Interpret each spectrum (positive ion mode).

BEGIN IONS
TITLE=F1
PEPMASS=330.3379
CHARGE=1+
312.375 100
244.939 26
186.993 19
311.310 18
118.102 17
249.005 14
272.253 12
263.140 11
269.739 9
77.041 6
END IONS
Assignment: Ion formula probably C20H44NO2+. Some main peaks are unassigned, so the spectrum may be mixed. tR 2004 s.

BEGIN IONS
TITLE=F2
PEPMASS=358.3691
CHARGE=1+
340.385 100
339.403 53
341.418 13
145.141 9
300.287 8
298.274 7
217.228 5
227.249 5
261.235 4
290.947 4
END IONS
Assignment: Ion formula probably C22H48NO2+. Some main peaks are unassigned, so the spectrum may be mixed. tR 2005 s.

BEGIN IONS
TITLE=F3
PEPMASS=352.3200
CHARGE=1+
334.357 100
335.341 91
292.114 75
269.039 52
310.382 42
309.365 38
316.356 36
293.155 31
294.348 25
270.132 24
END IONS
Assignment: Ion formula probably C20H43NNaO2+. Another ion of the same compound would help confirm this. Some main peaks are unassigned, so the spectrum may be mixed. tR 2007 s.

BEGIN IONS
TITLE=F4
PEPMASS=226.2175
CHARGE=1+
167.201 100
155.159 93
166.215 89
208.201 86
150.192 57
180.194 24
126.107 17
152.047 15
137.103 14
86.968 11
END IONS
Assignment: Ion formula probably C14H28NO+. This scan alone may not settle the call. Some main peaks are unassigned, so the spectrum may be mixed. tR 2007 s.

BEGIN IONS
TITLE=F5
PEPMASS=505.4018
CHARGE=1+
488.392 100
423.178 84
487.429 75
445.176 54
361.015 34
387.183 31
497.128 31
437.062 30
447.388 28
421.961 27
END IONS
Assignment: Ion formula probably C30H53N2O4+. This scan alone may not settle the call. Some main peaks are unassigned, so the spectrum may be mixed. tR 2008 s.

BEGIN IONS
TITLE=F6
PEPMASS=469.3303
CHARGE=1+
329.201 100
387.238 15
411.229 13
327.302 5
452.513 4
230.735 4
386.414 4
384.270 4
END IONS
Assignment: Ion formula probably C28H46NaO4+. This scan alone may not settle the call. Some main peaks are unassigned, so the spectrum may be mixed. tR 2009 s.

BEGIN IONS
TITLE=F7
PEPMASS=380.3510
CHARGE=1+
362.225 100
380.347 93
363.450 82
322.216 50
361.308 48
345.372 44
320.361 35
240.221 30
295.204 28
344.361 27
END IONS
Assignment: Ion formula probably C22H47NNaO2+. Another ion of the same compound would help confirm this. Some main peaks are unassigned, so the spectrum may be mixed. tR 2012 s.

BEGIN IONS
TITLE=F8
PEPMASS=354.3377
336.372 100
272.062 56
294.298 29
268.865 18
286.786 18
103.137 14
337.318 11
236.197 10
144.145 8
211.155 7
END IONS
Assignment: Ion formula probably C22H44NO2+. Some main peaks are unassigned, so the spectrum may be mixed. tR 2013 s.

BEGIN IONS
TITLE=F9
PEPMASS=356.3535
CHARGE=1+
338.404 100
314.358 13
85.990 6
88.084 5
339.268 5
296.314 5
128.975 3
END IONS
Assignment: Composition C22H46NO2+; not identified further. Some main peaks are unassigned, so the spectrum may be mixed. tR 2014 s.

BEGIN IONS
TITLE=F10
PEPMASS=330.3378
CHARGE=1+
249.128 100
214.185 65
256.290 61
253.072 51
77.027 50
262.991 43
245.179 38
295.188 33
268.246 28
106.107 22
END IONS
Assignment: Ion formula probably C20H44NO2+. This scan alone may not settle the call. Some main peaks are unassigned, so the spectrum may be mixed. tR 2014 s.

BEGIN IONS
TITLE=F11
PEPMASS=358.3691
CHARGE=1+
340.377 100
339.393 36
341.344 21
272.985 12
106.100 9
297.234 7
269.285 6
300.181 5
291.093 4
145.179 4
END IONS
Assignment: Composition C22H48NO2+; not identified further. tR 2015 s.

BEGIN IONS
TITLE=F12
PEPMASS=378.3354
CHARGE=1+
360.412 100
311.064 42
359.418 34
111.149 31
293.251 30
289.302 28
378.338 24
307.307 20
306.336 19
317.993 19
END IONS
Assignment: Composition C22H45NNaO2+; not identified further. Another ion of the same compound would help confirm this. Some main peaks are unassigned, so the spectrum may be mixed. tR 2016 s.

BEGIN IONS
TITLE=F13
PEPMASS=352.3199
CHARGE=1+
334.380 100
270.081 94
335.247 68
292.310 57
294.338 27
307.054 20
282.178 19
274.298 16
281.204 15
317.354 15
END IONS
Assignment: Ion formula probably C20H43NNaO2+. Another ion of the same compound would help confirm this. Some main peaks are unassigned, so the spectrum may be mixed. tR 2016 s.

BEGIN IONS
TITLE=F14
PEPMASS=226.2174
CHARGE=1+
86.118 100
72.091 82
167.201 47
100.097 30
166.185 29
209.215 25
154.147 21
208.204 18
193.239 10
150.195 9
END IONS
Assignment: Ion formula probably C14H28NO+. This scan alone may not settle the call. Some main peaks are unassigned, so the spectrum may be mixed. tR 2017 s.

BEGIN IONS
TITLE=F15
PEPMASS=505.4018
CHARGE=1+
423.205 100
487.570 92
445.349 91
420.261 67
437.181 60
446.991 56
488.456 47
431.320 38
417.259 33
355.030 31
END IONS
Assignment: Ion formula probably C30H53N2O4+. This scan alone may not settle the call. Some main peaks are unassigned, so the spectrum may be mixed. tR 2017 s.

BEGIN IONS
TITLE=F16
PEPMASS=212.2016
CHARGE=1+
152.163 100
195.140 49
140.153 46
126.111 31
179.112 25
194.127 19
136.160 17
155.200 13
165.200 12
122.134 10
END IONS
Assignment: Ion formula probably C13H26NO+. Some main peaks are unassigned, so the spectrum may be mixed. tR 2019 s.

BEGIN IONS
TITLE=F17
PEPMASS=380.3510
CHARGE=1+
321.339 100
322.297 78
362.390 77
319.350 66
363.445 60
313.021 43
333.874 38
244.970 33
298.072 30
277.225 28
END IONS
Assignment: Ion formula probably C22H47NNaO2+. Another ion of the same compound would help confirm this. Some main peaks are unassigned, so the spectrum may be mixed. tR 2021 s.

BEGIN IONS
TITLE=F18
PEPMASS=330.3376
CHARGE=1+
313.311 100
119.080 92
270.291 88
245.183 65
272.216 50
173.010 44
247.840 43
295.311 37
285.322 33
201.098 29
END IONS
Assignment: Composition C20H44NO2+; not identified further. Some main peaks are unassigned, so the spectrum may be mixed. tR 2024 s.

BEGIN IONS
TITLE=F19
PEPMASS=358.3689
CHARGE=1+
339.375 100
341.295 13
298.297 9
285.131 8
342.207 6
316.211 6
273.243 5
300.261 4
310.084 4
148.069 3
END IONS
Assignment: Ion formula probably C22H48NO2+. tR 2024 s.

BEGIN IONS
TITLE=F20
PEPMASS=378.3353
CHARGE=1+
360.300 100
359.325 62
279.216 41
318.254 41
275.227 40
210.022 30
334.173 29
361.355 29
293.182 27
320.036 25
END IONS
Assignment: Composition C22H45NNaO2+; not identified further. Another ion of the same compound would help confirm this. Some main peaks are unassigned, so the spectrum may be mixed. tR 2026 s.

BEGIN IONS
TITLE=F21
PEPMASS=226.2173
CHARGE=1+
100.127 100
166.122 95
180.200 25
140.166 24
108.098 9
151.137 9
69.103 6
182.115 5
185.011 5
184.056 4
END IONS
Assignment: Ion formula probably C14H28NO+. This scan alone may not settle the call. Some main peaks are unassigned, so the spectrum may be mixed. tR 2027 s.

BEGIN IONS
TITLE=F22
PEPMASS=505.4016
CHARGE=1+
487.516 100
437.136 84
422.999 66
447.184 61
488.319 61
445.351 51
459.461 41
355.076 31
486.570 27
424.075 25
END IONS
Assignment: Ion formula probably C30H53N2O4+. This scan alone may not settle the call. Some main peaks are unassigned, so the spectrum may be mixed. tR 2027 s.

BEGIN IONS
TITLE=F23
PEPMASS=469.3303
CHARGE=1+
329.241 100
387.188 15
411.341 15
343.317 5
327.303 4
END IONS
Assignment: Ion formula probably C28H46NaO4+. This scan alone may not settle the call. Some main peaks are unassigned, so the spectrum may be mixed. tR 2028 s.

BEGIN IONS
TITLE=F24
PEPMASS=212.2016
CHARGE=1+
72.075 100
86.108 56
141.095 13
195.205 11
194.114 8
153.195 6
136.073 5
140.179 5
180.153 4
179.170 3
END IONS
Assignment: Ion formula probably C13H26NO+. Some main peaks are unassigned, so the spectrum may be mixed. tR 2029 s.

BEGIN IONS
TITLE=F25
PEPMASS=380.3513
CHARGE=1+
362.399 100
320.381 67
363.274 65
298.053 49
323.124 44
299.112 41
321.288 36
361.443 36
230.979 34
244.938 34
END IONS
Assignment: Composition C22H47NNaO2+; not identified further. Another ion of the same compound would help confirm this. Some main peaks are unassigned, so the spectrum may be mixed. tR 2031 s.

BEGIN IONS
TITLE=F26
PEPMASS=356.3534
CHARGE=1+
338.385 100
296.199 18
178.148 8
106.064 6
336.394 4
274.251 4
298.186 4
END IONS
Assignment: Composition C22H46NO2+; not identified further. Some main peaks are unassigned, so the spectrum may be mixed. tR 2033 s.

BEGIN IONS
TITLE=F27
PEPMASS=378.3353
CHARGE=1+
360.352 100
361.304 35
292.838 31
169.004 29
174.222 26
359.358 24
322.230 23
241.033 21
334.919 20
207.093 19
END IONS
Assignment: Composition C22H45NNaO2+; not identified further. Another ion of the same compound would help confirm this. Some main peaks are unassigned, so the spectrum may be mixed. tR 2036 s.

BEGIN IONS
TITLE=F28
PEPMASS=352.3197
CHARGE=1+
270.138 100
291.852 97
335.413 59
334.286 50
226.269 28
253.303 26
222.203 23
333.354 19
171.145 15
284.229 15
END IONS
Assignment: Ion formula probably C20H43NNaO2+. Another ion of the same compound would help confirm this. Some main peaks are unassigned, so the spectrum may be mixed. tR 2036 s.

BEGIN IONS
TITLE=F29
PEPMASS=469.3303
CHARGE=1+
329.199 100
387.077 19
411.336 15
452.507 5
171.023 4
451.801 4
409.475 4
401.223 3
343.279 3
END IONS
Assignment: Ion formula probably C28H46NaO4+. This scan alone may not settle the call. Some main peaks are unassigned, so the spectrum may be mixed. tR 2038 s.

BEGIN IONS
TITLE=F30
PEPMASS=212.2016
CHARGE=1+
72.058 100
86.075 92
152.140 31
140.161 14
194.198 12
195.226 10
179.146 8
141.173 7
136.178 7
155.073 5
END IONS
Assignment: Ion formula probably C13H26NO+. Some main peaks are unassigned, so the spectrum may be mixed. tR 2039 s.

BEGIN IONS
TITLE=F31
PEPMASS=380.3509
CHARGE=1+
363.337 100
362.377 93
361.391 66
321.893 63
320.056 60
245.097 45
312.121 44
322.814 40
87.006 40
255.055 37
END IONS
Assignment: Ion formula probably C22H47NNaO2+. Another ion of the same compound would help confirm this. tR 2041 s.

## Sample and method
Organism or sample type: Homo sapiens
MS platform: LTQ Orbitrap Velos
Study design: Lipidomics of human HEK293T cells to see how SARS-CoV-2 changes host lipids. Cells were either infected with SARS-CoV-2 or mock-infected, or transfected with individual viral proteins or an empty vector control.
Sample metadata: material: cells; strain: HEK293T; time: 48 h; treatment: viral protein NSP5 plasmid
Title: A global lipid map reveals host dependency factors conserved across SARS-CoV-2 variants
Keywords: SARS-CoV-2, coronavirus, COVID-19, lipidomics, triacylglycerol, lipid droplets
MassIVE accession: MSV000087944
